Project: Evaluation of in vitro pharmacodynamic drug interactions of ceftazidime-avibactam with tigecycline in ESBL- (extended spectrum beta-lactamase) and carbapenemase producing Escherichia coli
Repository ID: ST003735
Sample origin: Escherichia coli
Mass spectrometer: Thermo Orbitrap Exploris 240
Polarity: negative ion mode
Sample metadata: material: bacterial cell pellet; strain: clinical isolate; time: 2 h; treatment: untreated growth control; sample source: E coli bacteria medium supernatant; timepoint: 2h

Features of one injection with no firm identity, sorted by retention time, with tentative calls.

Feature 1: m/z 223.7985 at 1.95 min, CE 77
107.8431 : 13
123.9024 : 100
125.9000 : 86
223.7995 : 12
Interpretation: Reads as inorganic or metal-containing ion. This scan alone may not settle the call. (p = 0.78)

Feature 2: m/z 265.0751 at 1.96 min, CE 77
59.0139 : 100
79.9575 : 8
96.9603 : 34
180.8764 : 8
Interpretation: C10H17O6S-; most likely C10H18O6S as [M-H]-. No structure assigned. This scan alone may not settle the call. (p = 0.74).
Fragment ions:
59.0139 = C2H3O2-
96.9603 = HO4S-

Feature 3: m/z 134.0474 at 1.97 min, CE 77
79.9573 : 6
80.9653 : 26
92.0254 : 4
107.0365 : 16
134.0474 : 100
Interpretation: Composition C5H4N5-; not identified further.

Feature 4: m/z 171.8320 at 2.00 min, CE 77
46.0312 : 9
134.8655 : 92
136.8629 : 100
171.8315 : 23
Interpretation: Reads as inorganic or metal-containing ion. This scan alone may not settle the call. (p = 0.78)

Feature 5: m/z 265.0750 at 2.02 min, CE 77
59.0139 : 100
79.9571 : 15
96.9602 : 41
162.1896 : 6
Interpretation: Best ion formula, uncertain: C10H17O6S-. This scan alone may not settle the call. (p = 0.87).
Fragment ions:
59.0139 = C2H3O2-
96.9602 = HO4S-

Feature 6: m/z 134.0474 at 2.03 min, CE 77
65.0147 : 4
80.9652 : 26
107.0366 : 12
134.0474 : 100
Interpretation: Composition C5H4N5-; not identified further.

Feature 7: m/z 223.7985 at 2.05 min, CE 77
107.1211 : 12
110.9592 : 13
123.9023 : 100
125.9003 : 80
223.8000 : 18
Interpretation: Reads as inorganic or metal-containing ion. (p = 0.65)

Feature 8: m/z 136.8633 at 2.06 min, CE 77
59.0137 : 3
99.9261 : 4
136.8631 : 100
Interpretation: Reads as inorganic or metal-containing ion. This scan alone may not settle the call. (p = 0.78)
